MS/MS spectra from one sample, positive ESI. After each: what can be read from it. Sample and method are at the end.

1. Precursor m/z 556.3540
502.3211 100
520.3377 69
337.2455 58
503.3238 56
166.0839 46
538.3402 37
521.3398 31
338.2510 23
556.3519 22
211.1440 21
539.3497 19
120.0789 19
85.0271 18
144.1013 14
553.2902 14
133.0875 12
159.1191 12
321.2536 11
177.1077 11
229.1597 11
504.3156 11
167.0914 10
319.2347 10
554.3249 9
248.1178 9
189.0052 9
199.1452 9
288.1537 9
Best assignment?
Losses from the precursor: H2O to 538.3402, 3 H2O to 502.3211. RT 293 s.

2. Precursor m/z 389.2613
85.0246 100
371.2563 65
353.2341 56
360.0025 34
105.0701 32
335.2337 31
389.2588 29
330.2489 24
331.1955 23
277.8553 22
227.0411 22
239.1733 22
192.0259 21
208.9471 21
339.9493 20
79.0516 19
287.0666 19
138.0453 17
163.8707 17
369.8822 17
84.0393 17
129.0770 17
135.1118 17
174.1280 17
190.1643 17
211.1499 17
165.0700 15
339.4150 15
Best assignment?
Low-mass fragments fit 174.1280 C12H16N+, 135.1118 C5H15N2O2+, 105.0701 C8H9+. RT 304 s.

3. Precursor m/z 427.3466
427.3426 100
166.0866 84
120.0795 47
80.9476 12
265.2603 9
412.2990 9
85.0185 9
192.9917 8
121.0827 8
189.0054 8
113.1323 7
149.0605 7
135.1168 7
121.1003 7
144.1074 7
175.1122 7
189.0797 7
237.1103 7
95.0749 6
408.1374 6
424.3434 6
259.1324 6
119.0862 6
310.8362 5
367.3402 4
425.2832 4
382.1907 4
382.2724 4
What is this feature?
Low-mass fragments fit 135.1168 C10H15+, 119.0862 C9H11+, 113.1323 C8H17+. RT 451 s.

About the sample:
Species: Homo sapiens
Mass spectrometer: impact
Sample metadata: method: C18 reverse phase, ESI positive, Maxis Impact HD; extract: ethanol-water (9:1); time: day 2; clinical group: healthy; material: feces
Dataset: Malawi Legume Study
Accession: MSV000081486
